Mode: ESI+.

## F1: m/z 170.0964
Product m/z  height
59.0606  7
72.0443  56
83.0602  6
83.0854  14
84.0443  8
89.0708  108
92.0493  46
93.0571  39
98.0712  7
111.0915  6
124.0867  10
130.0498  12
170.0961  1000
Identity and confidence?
Ion formula C12H12N+; adduct and structure open. Retention 590 s.

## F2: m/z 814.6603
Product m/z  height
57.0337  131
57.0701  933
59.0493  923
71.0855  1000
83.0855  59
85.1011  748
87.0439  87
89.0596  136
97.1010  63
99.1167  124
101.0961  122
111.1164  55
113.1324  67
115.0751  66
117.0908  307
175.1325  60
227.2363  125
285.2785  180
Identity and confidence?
C43H92NO12+; most likely C43H88O12 as [M+NH4]+. No structure assigned. This scan alone may not settle the call. Confidence 0.75. Retention 591 s.
Assigned peaks: 57.0337 C3H5O+; 57.0701 C4H9+; 59.0493 C3H7O+; 71.0855 C5H11+; 83.0855 C6H11+; 85.1011 C6H13+; 87.0439 C4H7O2+; 97.1010 C7H13+; 99.1167 C7H15+; 101.0961 C6H13O+; 111.1164 C8H15+; 113.1324 C8H17+; 115.0751 C6H11O2+; 117.0908 C6H13O2+; 175.1325 C9H19O3+; 227.2363 C15H31O+; 285.2785 C18H37O2+

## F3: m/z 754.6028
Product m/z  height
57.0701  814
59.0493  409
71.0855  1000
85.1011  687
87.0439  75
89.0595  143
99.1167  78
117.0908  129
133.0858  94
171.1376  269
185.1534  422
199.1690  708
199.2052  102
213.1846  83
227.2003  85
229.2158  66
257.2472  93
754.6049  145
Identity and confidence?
C40H84NO11+; most likely C40H80O11 as [M+NH4]+. No structure assigned. Confidence 0.87. Retention 591 s.
Assigned peaks: 57.0701 C4H9+; 59.0493 C3H7O+; 71.0855 C5H11+; 85.1011 C6H13+; 87.0439 C4H7O2+; 99.1167 C7H15+; 117.0908 C6H13O2+; 171.1376 C10H19O2+; 185.1534 C11H21O2+; 199.1690 C12H23O2+; 199.2052 C13H27O+; 213.1846 C13H25O2+; 227.2003 C14H27O2+; 229.2158 C14H29O2+; 257.2472 C16H33O2+; 754.6049 C40H84NO11+ (precursor)

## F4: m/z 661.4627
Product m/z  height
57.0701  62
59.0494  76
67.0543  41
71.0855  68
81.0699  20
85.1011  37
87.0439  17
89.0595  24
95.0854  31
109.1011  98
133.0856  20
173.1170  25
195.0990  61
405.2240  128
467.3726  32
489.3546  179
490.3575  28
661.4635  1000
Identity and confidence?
Best ion formula, uncertain: C37H66NaO8+. Retention 591 s.
Assigned peaks: 57.0701 C4H9+; 59.0494 C3H7O+; 67.0543 C5H7+; 71.0855 C5H11+; 81.0699 C6H9+; 85.1011 C6H13+; 87.0439 C4H7O2+; 95.0854 C7H11+; 109.1011 C8H13+; 173.1170 C9H17O3+; 195.0990 C9H16NaO3+; 405.2240 C21H34NaO6+; 467.3726 C28H51O5+; 489.3546 C28H50NaO5+; 661.4635 C37H66NaO8+ (precursor)

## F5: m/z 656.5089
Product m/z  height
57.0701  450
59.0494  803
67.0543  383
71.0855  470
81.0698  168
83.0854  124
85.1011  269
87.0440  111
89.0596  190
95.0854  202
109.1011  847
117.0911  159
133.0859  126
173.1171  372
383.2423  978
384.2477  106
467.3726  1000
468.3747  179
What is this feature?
C37H70NO8+; most likely C37H66O8 as [M+NH4]+. No structure assigned. Confidence 0.90. Retention 592 s.
Assigned peaks: 57.0701 C4H9+; 59.0494 C3H7O+; 67.0543 C5H7+; 71.0855 C5H11+; 81.0698 C6H9+; 83.0854 C6H11+; 85.1011 C6H13+; 87.0440 C4H7O2+; 95.0854 C7H11+; 109.1011 C8H13+; 117.0911 C6H13O2+; 173.1171 C9H17O3+; 383.2423 C21H35O6+; 467.3726 C28H51O5+

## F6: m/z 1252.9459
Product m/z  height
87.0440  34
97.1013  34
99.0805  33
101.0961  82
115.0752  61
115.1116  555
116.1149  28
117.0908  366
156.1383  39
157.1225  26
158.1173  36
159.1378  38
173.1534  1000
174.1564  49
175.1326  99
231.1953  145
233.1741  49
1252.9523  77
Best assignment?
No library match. No formula scored well. Fragments with one fitting formula: 173.1534 C10H21O2+, 117.0908 C6H13O2+, 115.1116 C7H15O+, 115.0752 C6H11O2+, 101.0961 C6H13O+. Retention 594 s.

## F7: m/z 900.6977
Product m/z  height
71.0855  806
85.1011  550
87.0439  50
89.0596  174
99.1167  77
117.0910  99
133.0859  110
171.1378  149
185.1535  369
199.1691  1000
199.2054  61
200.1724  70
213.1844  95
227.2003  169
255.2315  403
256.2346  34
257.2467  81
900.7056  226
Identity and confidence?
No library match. No formula scored well. Fragments with one fitting formula: 171.1378 C10H19O2+, 117.0910 C6H13O2+, 99.1167 C7H15+, 89.0596 C4H9O2+, 87.0439 C4H7O2+, 85.1011 C6H13+, 71.0855 C5H11+. Possible markers: 89.0596 (polyethylene glycol unit). Retention 596 s.

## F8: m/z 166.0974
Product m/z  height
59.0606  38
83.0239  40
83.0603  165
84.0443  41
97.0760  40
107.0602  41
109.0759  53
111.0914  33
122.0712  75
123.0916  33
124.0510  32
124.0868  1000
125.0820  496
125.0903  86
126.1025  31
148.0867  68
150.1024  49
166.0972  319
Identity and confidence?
C8H12N3O+; most likely C8H11N3O as [M+H]+. No structure assigned. Confidence 0.88. Retention 598 s.
Assigned peaks: 83.0603 C4H7N2+; 84.0443 C4H6NO+; 107.0602 C6H7N2+; 109.0759 C6H9N2+; 122.0712 C6H8N3+; 124.0868 C6H10N3+; 148.0867 C8H10N3+; 166.0972 C8H12N3O+ (precursor)
Ranked candidates for C8H11N3O [M+H]+: 9% N-(2,5-dimethylpyrimidin-4-yl)acetamide, CC(=O)Nc1nc(C)ncc1C (in silico); 4% CC(=O)Nc1cnc(C)nc1C (in silico); 4% CC(=O)Nc1nc(C)cnc1C (in silico); 83% not listed

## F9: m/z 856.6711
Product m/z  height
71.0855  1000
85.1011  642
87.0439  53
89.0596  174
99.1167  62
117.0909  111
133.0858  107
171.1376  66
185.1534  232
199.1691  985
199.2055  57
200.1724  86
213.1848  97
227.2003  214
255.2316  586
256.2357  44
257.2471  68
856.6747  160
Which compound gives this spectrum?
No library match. No formula scored well. Fragments with one fitting formula: 171.1376 C10H19O2+, 117.0909 C6H13O2+, 99.1167 C7H15+, 89.0596 C4H9O2+, 87.0439 C4H7O2+, 85.1011 C6H13+, 71.0855 C5H11+. Possible markers: 89.0596 (polyethylene glycol unit). Retention 598 s.

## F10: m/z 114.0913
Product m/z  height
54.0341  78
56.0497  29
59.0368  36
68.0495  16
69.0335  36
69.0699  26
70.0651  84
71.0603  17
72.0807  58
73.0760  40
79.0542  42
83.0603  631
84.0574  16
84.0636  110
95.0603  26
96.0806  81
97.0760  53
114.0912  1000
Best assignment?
C6H12NO+; most likely C6H11NO as [M+H]+. No structure assigned. Retention 599 s.

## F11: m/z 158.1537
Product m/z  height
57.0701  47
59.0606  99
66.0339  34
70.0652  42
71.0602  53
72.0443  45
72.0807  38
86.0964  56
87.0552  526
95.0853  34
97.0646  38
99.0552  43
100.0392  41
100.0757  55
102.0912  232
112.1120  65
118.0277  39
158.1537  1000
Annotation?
C9H20NO+; most likely C9H19NO as [M+H]+. No structure assigned. Retention 600 s.

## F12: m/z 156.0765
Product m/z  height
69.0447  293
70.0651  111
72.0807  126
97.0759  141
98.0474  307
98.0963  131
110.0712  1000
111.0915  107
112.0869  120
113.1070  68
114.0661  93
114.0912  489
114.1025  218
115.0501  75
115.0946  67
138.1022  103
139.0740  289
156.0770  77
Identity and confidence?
Tentatively histidine, NC(Cc1c[nH]cn1)C(=O)O (C6H9N3O2, [M+H]+). Confidence 0.56. Retention 600 s.
Assigned peaks: 69.0447 C3H5N2+; 70.0651 C4H8N+; 72.0807 C4H10N+; 97.0759 C5H9N2+; 110.0712 C5H8N3+; 112.0869 C5H10N3+; 114.0661 C4H8N3O+; 115.0501 C4H7N2O2+; 139.0740 C6H9N3O+•; 156.0770 C6H10N3O2+ (precursor)
Ranked candidates for C6H9N3O2 [M+H]+: 56% histidine, NC(Cc1c[nH]cn1)C(=O)O; 44% not listed

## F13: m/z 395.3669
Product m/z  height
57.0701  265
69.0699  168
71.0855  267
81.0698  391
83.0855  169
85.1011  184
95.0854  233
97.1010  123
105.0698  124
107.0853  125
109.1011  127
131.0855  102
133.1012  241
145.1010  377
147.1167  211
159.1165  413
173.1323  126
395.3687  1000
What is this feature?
C29H47+; most likely C29H50O2 as [M+H-2H2O]+. No structure assigned. Likely class: Steroids and steroid derivatives. Confidence 0.86. Retention 600 s.
Assigned peaks: 57.0701 C4H9+; 69.0699 C5H9+; 71.0855 C5H11+; 81.0698 C6H9+; 83.0855 C6H11+; 85.1011 C6H13+; 95.0854 C7H11+; 97.1010 C7H13+; 105.0698 C8H9+; 107.0853 C8H11+; 109.1011 C8H13+; 131.0855 C10H11+; 145.1010 C11H13+; 147.1167 C11H15+; 159.1165 C12H15+; 173.1323 C13H17+; 395.3687 C29H47+ (precursor)

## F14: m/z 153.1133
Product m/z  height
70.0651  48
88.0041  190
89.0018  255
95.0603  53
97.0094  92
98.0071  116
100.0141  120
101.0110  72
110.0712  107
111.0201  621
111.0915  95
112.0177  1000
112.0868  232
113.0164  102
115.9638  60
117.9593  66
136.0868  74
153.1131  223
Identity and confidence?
Ion formula C7H13N4+; adduct and structure open. This scan alone may not settle the call. Some main peaks are unassigned, so the spectrum may be mixed. Retention 601 s.

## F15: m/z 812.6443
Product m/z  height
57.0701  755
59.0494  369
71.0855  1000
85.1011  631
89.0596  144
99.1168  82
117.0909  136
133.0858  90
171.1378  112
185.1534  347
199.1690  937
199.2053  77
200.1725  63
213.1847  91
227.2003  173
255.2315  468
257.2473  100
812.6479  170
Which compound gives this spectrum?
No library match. No formula scored well. Fragments with one fitting formula: 171.1378 C10H19O2+, 117.0909 C6H13O2+, 99.1168 C7H15+, 89.0596 C4H9O2+, 85.1011 C6H13+, 71.0855 C5H11+, 59.0494 C3H7O+, 57.0701 C4H9+. Retention 601 s.

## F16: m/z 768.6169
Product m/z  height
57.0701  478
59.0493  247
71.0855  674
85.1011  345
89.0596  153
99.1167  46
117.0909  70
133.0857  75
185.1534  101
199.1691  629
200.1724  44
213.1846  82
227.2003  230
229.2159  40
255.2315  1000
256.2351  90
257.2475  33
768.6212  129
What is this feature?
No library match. No formula scored well. Fragments with one fitting formula: 117.0909 C6H13O2+, 89.0596 C4H9O2+, 85.1011 C6H13+, 71.0855 C5H11+, 59.0493 C3H7O+, 57.0701 C4H9+. Possible markers: 89.0596 (polyethylene glycol unit). Retention 602 s.

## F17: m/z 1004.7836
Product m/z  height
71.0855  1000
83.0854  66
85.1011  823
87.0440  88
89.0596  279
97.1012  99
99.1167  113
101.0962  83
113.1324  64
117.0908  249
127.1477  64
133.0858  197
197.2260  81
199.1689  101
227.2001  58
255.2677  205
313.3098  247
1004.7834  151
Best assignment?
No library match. No formula scored well. Fragments with one fitting formula: 127.1477 C9H19+, 117.0908 C6H13O2+, 113.1324 C8H17+, 101.0962 C6H13O+, 99.1167 C7H15+, 97.1012 C7H13+, 89.0596 C4H9O2+, 87.0440 C4H7O2+, 85.1011 C6H13+, 83.0854 C6H11+, 71.0855 C5H11+. Possible markers: 89.0596 (polyethylene glycol unit). Retention 603 s.

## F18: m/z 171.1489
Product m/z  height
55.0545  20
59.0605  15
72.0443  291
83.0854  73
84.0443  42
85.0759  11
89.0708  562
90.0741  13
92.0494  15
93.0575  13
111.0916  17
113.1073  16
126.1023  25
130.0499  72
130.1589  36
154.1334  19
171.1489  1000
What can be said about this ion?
C9H19N2O+; most likely C9H18N2O as [M+H]+. No structure assigned. Confidence 0.90. Retention 604 s.
Assigned peaks: 72.0443 C3H6NO+; 83.0854 C6H11+; 84.0443 C4H6NO+; 89.0708 C3H9N2O+; 171.1489 C9H19N2O+ (precursor)
Ranked candidates for C9H18N2O [M+H]+: 25% 3-Cyclohexyl-1,1-dimethylurea, CN(C)C(=O)NC1CCCCC1; 75% not listed

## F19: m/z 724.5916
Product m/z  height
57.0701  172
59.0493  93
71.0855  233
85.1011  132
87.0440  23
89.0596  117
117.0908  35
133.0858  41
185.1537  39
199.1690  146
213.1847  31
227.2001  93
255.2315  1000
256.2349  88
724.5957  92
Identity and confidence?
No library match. Formula candidates: C39H82NO10+ 0.14. Fragments with one fitting formula: 89.0596 C4H9O2+, 85.1011 C6H13+, 71.0855 C5H11+, 59.0493 C3H7O+, 57.0701 C4H9+. Retention 605 s.

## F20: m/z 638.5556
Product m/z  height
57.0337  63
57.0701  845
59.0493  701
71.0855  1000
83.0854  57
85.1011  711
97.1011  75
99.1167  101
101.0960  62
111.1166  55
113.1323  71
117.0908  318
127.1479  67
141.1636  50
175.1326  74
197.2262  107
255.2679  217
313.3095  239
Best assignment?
C35H76NO8+; most likely C35H72O8 as [M+NH4]+. No structure assigned. Likely class: Organooxygen compounds. Confidence 0.89. Retention 605 s.
Assigned peaks: 57.0337 C3H5O+; 57.0701 C4H9+; 59.0493 C3H7O+; 71.0855 C5H11+; 83.0854 C6H11+; 85.1011 C6H13+; 97.1011 C7H13+; 99.1167 C7H15+; 101.0960 C6H13O+; 111.1166 C8H15+; 113.1323 C8H17+; 117.0908 C6H13O2+; 127.1479 C9H19+; 141.1636 C10H21+; 175.1326 C9H19O3+; 197.2262 C14H29+; 255.2679 C17H35O+; 313.3095 C20H41O2+
Ranked candidates for C35H72O8 [M+NH4]+: 16% CCCCCCCCCCCCCCOCC(C)OCC(C)OCC(C)OCC(C)OCC(C)OCC(C)OCC(C)O (in silico); 84% not listed

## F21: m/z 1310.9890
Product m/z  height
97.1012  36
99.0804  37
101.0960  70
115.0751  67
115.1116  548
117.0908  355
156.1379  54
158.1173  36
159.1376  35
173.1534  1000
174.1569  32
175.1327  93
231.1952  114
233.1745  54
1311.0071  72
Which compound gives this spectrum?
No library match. No formula scored well. Fragments with one fitting formula: 173.1534 C10H21O2+, 156.1379 C9H18NO+, 117.0908 C6H13O2+, 115.1116 C7H15O+, 115.0751 C6H11O2+, 101.0960 C6H13O+. Retention 606 s.

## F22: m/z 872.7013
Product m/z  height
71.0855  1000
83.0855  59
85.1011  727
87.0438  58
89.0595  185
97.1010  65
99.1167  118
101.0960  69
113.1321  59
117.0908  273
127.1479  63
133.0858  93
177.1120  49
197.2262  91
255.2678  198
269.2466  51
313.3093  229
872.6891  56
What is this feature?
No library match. No formula scored well. Fragments with one fitting formula: 127.1479 C9H19+, 117.0908 C6H13O2+, 113.1321 C8H17+, 101.0960 C6H13O+, 99.1167 C7H15+, 97.1010 C7H13+, 89.0595 C4H9O2+, 87.0438 C4H7O2+, 85.1011 C6H13+, 83.0855 C6H11+, 71.0855 C5H11+. Possible markers: 89.0595 (polyethylene glycol unit). Retention 607 s.

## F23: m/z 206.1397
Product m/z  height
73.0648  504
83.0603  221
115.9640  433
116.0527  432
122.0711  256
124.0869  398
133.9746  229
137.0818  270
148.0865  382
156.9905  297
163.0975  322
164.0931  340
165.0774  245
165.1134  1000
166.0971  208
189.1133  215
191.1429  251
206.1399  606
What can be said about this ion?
Best ion formula, uncertain: C10H16N5+. This scan alone may not settle the call. Confidence 0.86. Retention 608 s.
Assigned peaks: 83.0603 C4H7N2+; 122.0711 C6H8N3+; 124.0869 C6H10N3+; 137.0818 C6H9N4+; 148.0865 C8H10N3+; 163.0975 C8H11N4+; 164.0931 C7H10N5+; 165.1134 C8H13N4+; 189.1133 C10H13N4+; 206.1399 C10H16N5+ (precursor)

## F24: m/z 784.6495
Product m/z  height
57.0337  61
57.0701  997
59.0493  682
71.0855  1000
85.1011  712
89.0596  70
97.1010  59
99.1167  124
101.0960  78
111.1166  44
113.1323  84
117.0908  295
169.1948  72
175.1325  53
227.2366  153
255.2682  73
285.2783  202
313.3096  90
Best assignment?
Best ion formula, uncertain: C42H90NO11+. Confidence 0.54. Retention 609 s.
Assigned peaks: 57.0337 C3H5O+; 57.0701 C4H9+; 59.0493 C3H7O+; 71.0855 C5H11+; 85.1011 C6H13+; 97.1010 C7H13+; 99.1167 C7H15+; 101.0960 C6H13O+; 111.1166 C8H15+; 113.1323 C8H17+; 117.0908 C6H13O2+; 169.1948 C12H25+; 175.1325 C9H19O3+; 227.2366 C15H31O+; 255.2682 C17H35O+; 285.2783 C18H37O2+; 313.3096 C20H41O2+
Ranked candidates for C42H86O11 [M+NH4]+: 10% CCCCCCCCCCCCOCC(C)OCC(C)OCC(C)OCC(C)OCC(C)OCC(C)OCC(C)OCC(C)OCC(C)OCC(C)O (in silico); 90% not listed

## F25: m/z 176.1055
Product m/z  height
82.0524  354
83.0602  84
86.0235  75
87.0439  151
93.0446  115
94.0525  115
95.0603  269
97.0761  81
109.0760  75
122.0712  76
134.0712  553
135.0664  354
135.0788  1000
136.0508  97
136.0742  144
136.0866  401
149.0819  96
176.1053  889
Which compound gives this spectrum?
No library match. No formula scored well. Fragments with one fitting formula: 149.0819 C7H9N4+, 136.0866 C7H10N3+, 135.0664 C6H7N4+, 134.0712 C7H8N3+, 122.0712 C6H8N3+, 109.0760 C6H9N2+. Retention 609 s.

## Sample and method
Source given for the study: built environment
Mass spectrometer: Q Exactive
Study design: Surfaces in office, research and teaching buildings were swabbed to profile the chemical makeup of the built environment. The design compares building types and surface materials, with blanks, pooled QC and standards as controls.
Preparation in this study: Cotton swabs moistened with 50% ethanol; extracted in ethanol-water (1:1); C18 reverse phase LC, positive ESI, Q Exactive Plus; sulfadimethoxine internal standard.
This injection: method: C18 positive ESI Q Exactive Plus; material: metal surface swab; setting: office building; surface location: water_fountain; extract: 50% ethanol
Title: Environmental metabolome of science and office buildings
Tags: built environment
